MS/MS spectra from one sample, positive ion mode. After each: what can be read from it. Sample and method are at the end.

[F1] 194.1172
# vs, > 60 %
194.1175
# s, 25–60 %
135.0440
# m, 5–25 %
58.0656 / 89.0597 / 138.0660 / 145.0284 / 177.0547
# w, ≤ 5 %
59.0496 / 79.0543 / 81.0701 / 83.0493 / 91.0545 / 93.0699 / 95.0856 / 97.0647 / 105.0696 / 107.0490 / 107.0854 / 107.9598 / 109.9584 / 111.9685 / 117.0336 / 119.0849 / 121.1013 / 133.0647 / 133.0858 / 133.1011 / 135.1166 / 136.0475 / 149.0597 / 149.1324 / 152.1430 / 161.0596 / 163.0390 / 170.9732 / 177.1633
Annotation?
Tentative composition C11H16NO2+. Confidence 0.79. RT = 3.2 min.
Ranked candidates for C11H16NO2 [M]+: (4-carboxyphenyl)methyl-trimethylazanium, C[N+](C)(C)Cc1ccc(C(=O)O)cc1, p=0.16; not listed, p=0.84
Annotated peaks: m/z 58.0656 C3H8N+; m/z 59.0496 C3H7O+; m/z 81.0701 C6H9+; m/z 93.0699 C7H9+; m/z 95.0856 C7H11+ (C4H5NO2 lost); m/z 105.0696 C8H9+ (C3H7NO2 lost); m/z 107.0490 C7H7O+ (C4H9NO lost); m/z 107.0854 C8H11+ (C3H5NO2 lost); m/z 121.1013 C9H13+ (C2H3NO2 lost); m/z 133.0647 C9H9O+ (C2H7NO lost); m/z 133.1011 C10H13+ (CH3NO2 lost); m/z 135.0440 C8H7O2+ (C3H9N lost); m/z 135.1166 C10H15+ (CHNO2 lost); m/z 149.0597 C9H9O2+ (C2H7N lost); m/z 194.1175 C11H16NO2+ precursor

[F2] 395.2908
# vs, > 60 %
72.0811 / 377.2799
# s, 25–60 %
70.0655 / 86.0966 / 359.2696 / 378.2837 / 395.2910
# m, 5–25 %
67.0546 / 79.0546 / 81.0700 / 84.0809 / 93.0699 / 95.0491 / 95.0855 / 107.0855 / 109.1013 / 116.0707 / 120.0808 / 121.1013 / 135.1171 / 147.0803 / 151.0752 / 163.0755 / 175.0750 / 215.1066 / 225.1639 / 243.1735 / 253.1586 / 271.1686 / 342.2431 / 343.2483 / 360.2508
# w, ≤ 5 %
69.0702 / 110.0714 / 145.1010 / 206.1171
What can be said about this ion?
Ion C22H39N2O4+, likely [M+H]+ of C22H38N2O4; structure open. Confidence 0.90. RT = 2.7 min.
Annotated peaks: m/z 67.0546 C5H7+; m/z 69.0702 C5H9+; m/z 70.0655 C4H8N+; m/z 72.0811 C4H10N+; m/z 79.0546 C6H7+; m/z 81.0700 C6H9+; m/z 84.0809 C5H10N+; m/z 86.0966 C5H12N+; m/z 93.0699 C7H9+; m/z 95.0491 C6H7O+; m/z 95.0855 C7H11+; m/z 107.0855 C8H11+; m/z 109.1013 C8H13+; m/z 116.0707 C5H10NO2+; m/z 121.1013 C9H13+; m/z 135.1171 C10H15+; m/z 145.1010 C11H13+; m/z 147.0803 C10H11O+; m/z 151.0752 C9H11O2+; m/z 163.0755 C10H11O2+; m/z 175.0750 C11H11O2+; m/z 206.1171 C12H16NO2+; m/z 215.1066 C14H15O2+; m/z 342.2431 C22H32NO2+ (2 H2O + NH3 lost); m/z 359.2696 C22H35N2O2+ (2 H2O lost); m/z 377.2799 C22H37N2O3+ (H2O lost); m/z 395.2910 C22H39N2O4+ precursor

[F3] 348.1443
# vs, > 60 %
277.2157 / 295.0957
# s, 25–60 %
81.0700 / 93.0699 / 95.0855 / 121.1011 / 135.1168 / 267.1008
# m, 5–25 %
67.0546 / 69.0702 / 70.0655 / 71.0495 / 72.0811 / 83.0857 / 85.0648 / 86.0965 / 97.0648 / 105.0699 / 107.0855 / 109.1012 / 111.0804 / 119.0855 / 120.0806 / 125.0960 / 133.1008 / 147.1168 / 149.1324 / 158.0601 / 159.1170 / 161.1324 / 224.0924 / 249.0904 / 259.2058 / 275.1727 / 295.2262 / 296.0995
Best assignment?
Ion C18H22NO6+, likely [M+NH4]+ of C18H18O6; structure open. Confidence 0.77. RT = 2.9 min.
Annotated peaks: m/z 67.0546 C5H7+; m/z 69.0702 C5H9+; m/z 71.0495 C4H7O+; m/z 81.0700 C6H9+; m/z 83.0857 C6H11+; m/z 85.0648 C5H9O+; m/z 93.0699 C7H9+; m/z 95.0855 C7H11+; m/z 97.0648 C6H9O+; m/z 105.0699 C8H9+; m/z 107.0855 C8H11+; m/z 109.1012 C8H13+; m/z 111.0804 C7H11O+; m/z 119.0855 C9H11+; m/z 121.1011 C9H13+; m/z 125.0960 C8H13O+; m/z 133.1008 C10H13+; m/z 135.1168 C10H15+; m/z 147.1168 C11H15+; m/z 149.1324 C11H17+; m/z 158.0601 C10H8NO+; m/z 159.1170 C12H15+; m/z 161.1324 C12H17+; m/z 224.0924 C11H14NO4+; m/z 249.0904 C17H13O2+ (CH9NO4 lost); m/z 267.1008 C17H15O3+ (CH7NO3 lost); m/z 295.0957 C18H15O4+ (2 H2O + NH3 lost)

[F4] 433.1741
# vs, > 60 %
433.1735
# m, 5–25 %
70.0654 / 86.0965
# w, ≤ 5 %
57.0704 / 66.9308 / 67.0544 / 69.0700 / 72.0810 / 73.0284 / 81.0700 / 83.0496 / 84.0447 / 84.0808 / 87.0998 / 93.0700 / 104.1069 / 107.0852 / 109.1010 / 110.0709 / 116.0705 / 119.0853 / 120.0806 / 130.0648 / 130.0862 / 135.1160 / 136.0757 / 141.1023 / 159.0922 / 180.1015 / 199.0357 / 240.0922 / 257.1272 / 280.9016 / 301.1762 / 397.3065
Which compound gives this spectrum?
Tentative composition C23H26N2NaO5+. Confidence 0.70. RT = 3.0 min.
Annotated peaks: m/z 57.0704 C4H9+; m/z 67.0544 C5H7+; m/z 69.0700 C5H9+; m/z 70.0654 C4H8N+; m/z 72.0810 C4H10N+; m/z 81.0700 C6H9+; m/z 83.0496 C5H7O+; m/z 84.0447 C4H6NO+; m/z 84.0808 C5H10N+; m/z 86.0965 C5H12N+; m/z 93.0700 C7H9+; m/z 104.1069 C5H14NO+; m/z 107.0852 C8H11+; m/z 109.1010 C8H13+; m/z 116.0705 C5H10NO2+; m/z 119.0853 C9H11+; m/z 130.0648 C9H8N+; m/z 130.0862 C6H12NO2+; m/z 135.1160 C10H15+; m/z 136.0757 C8H10NO+; m/z 141.1023 C7H13N2O+; m/z 159.0922 C10H11N2+; m/z 180.1015 C10H14NO2+; m/z 433.1735 C23H26N2NaO5+ precursor

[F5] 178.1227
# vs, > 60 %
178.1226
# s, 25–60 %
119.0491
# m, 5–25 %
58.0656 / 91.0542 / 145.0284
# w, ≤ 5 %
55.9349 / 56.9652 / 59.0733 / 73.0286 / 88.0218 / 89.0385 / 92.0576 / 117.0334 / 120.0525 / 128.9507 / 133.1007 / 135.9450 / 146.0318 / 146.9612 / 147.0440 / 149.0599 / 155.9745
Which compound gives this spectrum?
Likely trimethyl(phenacyl)azanium, C[N+](C)(C)CC(=O)c1ccccc1 (C11H16NO, [M]+). A better scan would help confirm this. Confidence 0.72. RT = 2.5 min.
Ranked candidates for C11H16NO [M]+: trimethyl(phenacyl)azanium, C[N+](C)(C)CC(=O)c1ccccc1, p=0.72; not listed, p=0.28
Annotated peaks: m/z 58.0656 C3H8N+ dimethyliminium; m/z 91.0542 C7H7+ (C4H9NO lost); m/z 119.0491 C8H7O+ (C3H9N lost); m/z 178.1226 C11H16NO+ precursor

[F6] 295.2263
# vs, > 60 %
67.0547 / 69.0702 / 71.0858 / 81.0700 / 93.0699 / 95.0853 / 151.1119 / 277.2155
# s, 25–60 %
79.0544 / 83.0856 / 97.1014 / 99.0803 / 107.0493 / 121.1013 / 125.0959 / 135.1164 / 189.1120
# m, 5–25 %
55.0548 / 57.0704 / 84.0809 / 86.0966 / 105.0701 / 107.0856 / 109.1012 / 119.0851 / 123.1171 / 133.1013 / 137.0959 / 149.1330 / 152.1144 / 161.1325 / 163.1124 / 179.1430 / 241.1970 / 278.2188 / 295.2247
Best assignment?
Losses from the precursor: H2O to 277.2155. Low-mass fragments fit 163.1124 C11H15O+, 161.1325 C12H17+, 149.1330 C11H17+, 135.1164 C10H15+, 133.1013 C10H13+, 123.1171 C9H15+, 121.1013 C9H13+, 119.0851 C9H11+, 109.1012 C8H13+, 107.0856 C8H11+, 105.0701 C8H9+, 97.1014 C7H13+, 95.0853 C7H11+, 93.0699 C7H9+, 86.0966 C5H12N+, 84.0809 C5H10N+, 83.0856 C6H11+, 81.0700 C6H9+, 79.0544 C6H7+, 71.0858 C5H11+, 69.0702 C5H9+, 67.0547 C5H7+, 57.0704 C4H9+, 55.0548 C4H7+. RT = 3.4 min

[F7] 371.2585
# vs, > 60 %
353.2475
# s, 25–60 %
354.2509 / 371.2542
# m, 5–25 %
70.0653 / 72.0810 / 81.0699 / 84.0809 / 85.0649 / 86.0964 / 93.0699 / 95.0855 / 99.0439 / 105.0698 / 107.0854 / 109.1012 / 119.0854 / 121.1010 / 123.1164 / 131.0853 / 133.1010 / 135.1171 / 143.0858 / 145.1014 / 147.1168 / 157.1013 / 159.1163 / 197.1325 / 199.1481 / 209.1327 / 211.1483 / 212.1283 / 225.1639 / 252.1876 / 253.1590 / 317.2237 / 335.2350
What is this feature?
Losses from the precursor: H2O to 353.2475. Low-mass fragments fit 159.1163 C12H15+, 157.1013 C12H13+, 147.1168 C11H15+, 145.1014 C11H13+, 143.0858 C11H11+, 135.1171 C10H15+, 133.1010 C10H13+, 131.0853 C10H11+, 123.1164 C9H15+, 121.1010 C9H13+, 119.0854 C9H11+, 109.1012 C8H13+, 107.0854 C8H11+, 105.0698 C8H9+, 95.0855 C7H11+, 93.0699 C7H9+, 86.0964 C5H12N+, 84.0809 C5H10N+, 81.0699 C6H9+, 72.0810 C4H10N+, 70.0653 C4H8N+. Possible markers: 86.0964 (leucine or isoleucine immonium). RT = 3.3 min

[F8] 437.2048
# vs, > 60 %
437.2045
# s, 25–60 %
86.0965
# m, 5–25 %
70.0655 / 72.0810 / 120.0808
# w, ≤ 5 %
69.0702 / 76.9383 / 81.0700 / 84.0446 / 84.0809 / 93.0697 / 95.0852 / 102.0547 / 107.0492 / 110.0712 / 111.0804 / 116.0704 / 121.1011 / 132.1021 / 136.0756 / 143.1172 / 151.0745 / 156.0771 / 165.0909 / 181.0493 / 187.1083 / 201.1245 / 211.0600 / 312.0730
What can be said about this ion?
Tentative composition C23H30N2NaO5+. This ion alone may not settle the call. Confidence 0.66. RT = 2.9 min.
Annotated peaks: m/z 69.0702 C5H9+; m/z 70.0655 C4H8N+; m/z 72.0810 C4H10N+; m/z 81.0700 C6H9+; m/z 84.0809 C5H10N+; m/z 86.0965 C5H12N+; m/z 93.0697 C7H9+; m/z 95.0852 C7H11+; m/z 102.0547 C4H8NO2+; m/z 111.0804 C7H11O+; m/z 116.0704 C5H10NO2+; m/z 132.1021 C6H14NO2+; m/z 136.0756 C8H10NO+; m/z 437.2045 C23H30N2NaO5+ precursor

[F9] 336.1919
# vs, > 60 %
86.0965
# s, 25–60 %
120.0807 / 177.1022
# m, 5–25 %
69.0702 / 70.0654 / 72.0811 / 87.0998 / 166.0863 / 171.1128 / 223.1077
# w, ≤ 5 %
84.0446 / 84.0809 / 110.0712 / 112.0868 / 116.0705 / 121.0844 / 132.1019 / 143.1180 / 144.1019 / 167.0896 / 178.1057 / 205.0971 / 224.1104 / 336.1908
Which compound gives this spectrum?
[M+H]+ of C17H25N3O4; a weak lead is Ile-Gly-Phe, CCC(C)C(N)C(=O)NCC(=O)NC(Cc1ccccc1)C(=O)O or something close to it. Class: Polypeptides. Confidence 0.60. RT = 2.3 min.
Ranked candidates for C17H25N3O4 [M+H]+: Ile-Gly-Phe, CCC(C)C(N)C(=O)NCC(=O)NC(Cc1ccccc1)C(=O)O, p=0.60; Leu-Gly-Phe, CC(C)CC(N)C(=O)NCC(=O)NC(Cc1ccccc1)C(=O)O, p=0.15; not listed, p=0.25
Annotated peaks: m/z 69.0702 C5H9+; m/z 70.0654 C4H8N+; m/z 72.0811 C4H10N+; m/z 86.0965 C5H12N+; m/z 112.0868 C5H10N3+; m/z 116.0705 C5H10NO2+; m/z 166.0863 C9H12NO2+; m/z 171.1128 C8H15N2O2+; m/z 177.1022 C10H13N2O+; m/z 223.1077 C11H15N2O3+; m/z 336.1908 C17H26N3O4+ precursor

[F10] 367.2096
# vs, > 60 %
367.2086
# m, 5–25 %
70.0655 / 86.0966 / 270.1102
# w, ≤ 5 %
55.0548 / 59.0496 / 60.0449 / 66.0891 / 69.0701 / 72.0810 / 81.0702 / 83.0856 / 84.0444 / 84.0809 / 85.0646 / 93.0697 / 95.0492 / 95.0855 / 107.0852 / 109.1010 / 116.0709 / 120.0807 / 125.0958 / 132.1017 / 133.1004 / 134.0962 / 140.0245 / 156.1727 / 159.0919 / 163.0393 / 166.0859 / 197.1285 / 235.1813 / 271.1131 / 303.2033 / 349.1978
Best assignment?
Losses from the precursor: H2O to 349.1978. Low-mass fragments fit 159.0919 C10H11N2+, 134.0962 C9H12N+, 133.1004 C10H13+, 116.0709 C5H10NO2+, 109.1010 C8H13+, 107.0852 C8H11+, 95.0855 C7H11+, 93.0697 C7H9+, 86.0966 C5H12N+, 84.0809 C5H10N+, 84.0444 C4H6NO+, 83.0856 C6H11+, 81.0702 C6H9+, 72.0810 C4H10N+, 70.0655 C4H8N+, 69.0701 C5H9+, 60.0449 C2H6NO+, 59.0496 C3H7O+, 55.0548 C4H7+. Possible markers: 86.0966 (leucine or isoleucine immonium), 70.0655 (proline immonium). Formula candidates: C16H27N6O4+ (100% of fragment height). RT = 3.1 min

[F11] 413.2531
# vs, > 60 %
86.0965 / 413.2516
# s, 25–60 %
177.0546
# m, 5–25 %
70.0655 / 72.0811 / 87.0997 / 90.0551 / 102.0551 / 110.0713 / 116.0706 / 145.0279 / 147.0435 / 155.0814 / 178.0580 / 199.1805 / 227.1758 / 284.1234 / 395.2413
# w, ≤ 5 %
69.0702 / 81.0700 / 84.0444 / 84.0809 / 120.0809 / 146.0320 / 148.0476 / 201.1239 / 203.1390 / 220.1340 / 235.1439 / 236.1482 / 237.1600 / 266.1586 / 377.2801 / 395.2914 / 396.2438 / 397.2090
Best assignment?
Tentative composition C23H33N4O3+. This ion alone may not settle the call. Confidence 0.69. RT = 3.0 min.
Annotated peaks: m/z 70.0655 C4H8N+; m/z 72.0811 C4H10N+; m/z 86.0965 C5H12N+; m/z 90.0551 C3H8NO2+; m/z 102.0551 C4H8NO2+; m/z 110.0713 C5H8N3+; m/z 116.0706 C5H10NO2+; m/z 145.0279 C9H5O2+; m/z 147.0435 C9H7O2+; m/z 155.0814 C7H11N2O2+; m/z 177.0546 C10H9O3+; m/z 199.1805 C11H23N2O+; m/z 227.1758 C12H23N2O2+; m/z 237.1600 C13H21N2O2+; m/z 413.2516 C23H33N4O3+ precursor

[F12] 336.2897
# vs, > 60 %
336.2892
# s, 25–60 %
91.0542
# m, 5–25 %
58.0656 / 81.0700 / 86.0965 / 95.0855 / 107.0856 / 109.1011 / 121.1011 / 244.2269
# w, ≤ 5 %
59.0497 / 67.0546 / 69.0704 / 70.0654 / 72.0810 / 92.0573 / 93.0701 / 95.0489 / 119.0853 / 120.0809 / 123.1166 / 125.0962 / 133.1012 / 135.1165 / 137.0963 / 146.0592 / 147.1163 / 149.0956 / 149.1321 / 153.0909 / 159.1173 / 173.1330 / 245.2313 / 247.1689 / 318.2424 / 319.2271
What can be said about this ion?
Ion C21H38NO2+, likely [M]+ of C21H38NO2; structure open. Confidence 0.86. RT = 3.1 min.
Ranked candidates for C21H38NO2 [M]+: C[N+](C)(CCCCCCCCCCC(O)CO)Cc1ccccc1 (in silico), p=0.20; not listed, p=0.80
Annotated peaks: m/z 58.0656 C3H8N+; m/z 59.0497 C3H7O+; m/z 69.0704 C5H9+; m/z 70.0654 C4H8N+; m/z 72.0810 C4H10N+; m/z 81.0700 C6H9+; m/z 86.0965 C5H12N+; m/z 91.0542 C7H7+; m/z 93.0701 C7H9+; m/z 95.0489 C6H7O+; m/z 95.0855 C7H11+; m/z 107.0856 C8H11+; m/z 109.1011 C8H13+; m/z 119.0853 C9H11+; m/z 121.1011 C9H13+; m/z 123.1166 C9H15+; m/z 125.0962 C8H13O+; m/z 133.1012 C10H13+; m/z 135.1165 C10H15+; m/z 137.0963 C9H13O+; m/z 147.1163 C11H15+; m/z 149.0956 C10H13O+; m/z 149.1321 C11H17+; m/z 153.0909 C9H13O2+; m/z 159.1173 C12H15+; m/z 173.1330 C13H17+; m/z 244.2269 C14H30NO2+ (C7H8 lost); m/z 336.2892 C21H38NO2+ precursor

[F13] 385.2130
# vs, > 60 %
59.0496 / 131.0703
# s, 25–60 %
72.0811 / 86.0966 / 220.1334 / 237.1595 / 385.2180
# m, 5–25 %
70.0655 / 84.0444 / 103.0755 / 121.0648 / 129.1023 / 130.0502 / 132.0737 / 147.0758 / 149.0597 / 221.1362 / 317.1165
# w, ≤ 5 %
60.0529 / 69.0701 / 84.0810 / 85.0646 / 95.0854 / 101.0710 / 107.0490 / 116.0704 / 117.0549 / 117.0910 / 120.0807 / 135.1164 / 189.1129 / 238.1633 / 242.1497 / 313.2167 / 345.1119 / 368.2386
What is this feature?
Low-mass fragments fit 147.0758 C5H11N2O3+, 130.0502 C5H8NO3+, 86.0966 C5H12N+, 84.0444 C4H6NO+, 72.0811 C4H10N+, 70.0655 C4H8N+, 59.0496 C3H7O+. Possible markers: 86.0966 (leucine or isoleucine immonium). Formula candidates: C22H29N2O4+ (91% of fragment height). RT = 3.0 min

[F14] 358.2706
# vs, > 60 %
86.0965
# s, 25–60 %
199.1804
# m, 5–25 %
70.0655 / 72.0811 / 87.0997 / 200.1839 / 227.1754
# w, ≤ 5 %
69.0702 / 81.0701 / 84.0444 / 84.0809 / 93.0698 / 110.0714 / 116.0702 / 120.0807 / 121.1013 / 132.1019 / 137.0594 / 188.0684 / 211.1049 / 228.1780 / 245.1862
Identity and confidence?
Ion C18H36N3O4+, likely [M+H]+ of C18H35N3O4; structure open. Confidence 0.98. RT = 2.5 min.
Ranked candidates for C18H35N3O4 [M+H]+: Leu-leu-leu, CC(C)CC(N)C(=O)NC(CC(C)C)C(=O)NC(CC(C)C)C(=O)O, p=0.15; Ile-Ile-Ile, CCC(C)C(N)C(=O)NC(C(=O)NC(C(=O)O)C(C)CC)C(C)CC, p=0.04; not listed, p=0.81
Annotated peaks: m/z 70.0655 C4H8N+; m/z 72.0811 C4H10N+; m/z 86.0965 C5H12N+; m/z 199.1804 C11H23N2O+; m/z 227.1754 C12H23N2O2+; m/z 245.1862 C12H25N2O3+

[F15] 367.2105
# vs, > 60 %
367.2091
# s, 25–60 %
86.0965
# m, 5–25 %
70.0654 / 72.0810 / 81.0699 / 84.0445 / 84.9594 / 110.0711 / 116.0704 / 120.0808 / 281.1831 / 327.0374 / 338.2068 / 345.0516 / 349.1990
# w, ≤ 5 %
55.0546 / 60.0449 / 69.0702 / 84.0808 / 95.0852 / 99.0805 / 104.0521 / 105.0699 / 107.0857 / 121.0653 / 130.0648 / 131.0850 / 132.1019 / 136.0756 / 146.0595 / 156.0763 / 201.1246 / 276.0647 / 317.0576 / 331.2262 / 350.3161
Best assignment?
Losses from the precursor: H2O to 349.1990. Low-mass fragments fit 156.0763 C6H10N3O2+, 130.0648 C9H8N+, 116.0704 C5H10NO2+, 105.0699 C8H9+, 95.0852 C7H11+, 86.0965 C5H12N+, 84.0808 C5H10N+, 84.0445 C4H6NO+, 81.0699 C6H9+, 72.0810 C4H10N+, 70.0654 C4H8N+, 69.0702 C5H9+, 55.0546 C4H7+. Possible markers: 86.0965 (leucine or isoleucine immonium), 70.0654 (proline immonium). Formula candidates: C16H27N6O4+ (83% of fragment height). RT = 2.7 min

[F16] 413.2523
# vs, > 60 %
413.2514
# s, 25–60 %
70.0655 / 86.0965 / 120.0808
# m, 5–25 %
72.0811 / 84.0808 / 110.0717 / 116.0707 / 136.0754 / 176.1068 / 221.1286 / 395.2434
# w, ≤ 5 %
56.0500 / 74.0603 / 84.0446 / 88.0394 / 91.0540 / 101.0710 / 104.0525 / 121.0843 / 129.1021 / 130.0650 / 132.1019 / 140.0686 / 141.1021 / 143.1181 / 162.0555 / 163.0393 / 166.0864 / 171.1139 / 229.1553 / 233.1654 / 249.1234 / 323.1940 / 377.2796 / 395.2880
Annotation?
Losses from the precursor: H2O to 395.2434. Low-mass fragments fit 116.0707 C5H10NO2+, 88.0394 C3H6NO2+, 86.0965 C5H12N+, 84.0808 C5H10N+, 84.0446 C4H6NO+, 74.0603 C3H8NO+, 72.0811 C4H10N+, 70.0655 C4H8N+. Possible markers: 86.0965 (leucine or isoleucine immonium), 70.0655 (proline immonium). RT = 2.6 min

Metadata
Species: Mus musculus
MS platform: Q Exactive
Study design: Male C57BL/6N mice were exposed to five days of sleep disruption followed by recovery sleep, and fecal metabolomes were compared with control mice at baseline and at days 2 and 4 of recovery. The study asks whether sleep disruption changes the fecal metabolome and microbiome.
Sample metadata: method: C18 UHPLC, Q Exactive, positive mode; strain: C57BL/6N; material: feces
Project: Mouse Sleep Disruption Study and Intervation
Tags: Sleep Disruption
